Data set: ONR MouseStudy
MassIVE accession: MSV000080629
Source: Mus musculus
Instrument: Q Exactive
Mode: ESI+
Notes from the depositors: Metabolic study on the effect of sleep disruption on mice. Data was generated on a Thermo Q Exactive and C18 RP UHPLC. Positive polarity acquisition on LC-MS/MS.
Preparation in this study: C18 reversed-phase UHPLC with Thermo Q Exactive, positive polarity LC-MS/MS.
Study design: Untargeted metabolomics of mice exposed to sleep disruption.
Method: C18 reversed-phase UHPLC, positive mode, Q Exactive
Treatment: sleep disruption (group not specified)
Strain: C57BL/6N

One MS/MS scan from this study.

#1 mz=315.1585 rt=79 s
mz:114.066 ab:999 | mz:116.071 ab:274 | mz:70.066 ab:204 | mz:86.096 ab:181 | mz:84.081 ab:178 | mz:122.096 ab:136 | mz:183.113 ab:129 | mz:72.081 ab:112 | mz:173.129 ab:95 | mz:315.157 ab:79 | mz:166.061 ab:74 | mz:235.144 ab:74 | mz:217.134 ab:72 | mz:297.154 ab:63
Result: By mass alone: 122.096 C8H12N+, 116.071 C5H10NO2+, 86.096 C5H12N+, 84.081 C5H10N+, 72.081 C4H10N+, 70.066 C4H8N+. Often a marker: 86.096 (leucine or isoleucine immonium), 84.081 (lysine or pipecolate immonium), 70.066 (proline immonium); isomers are possible.
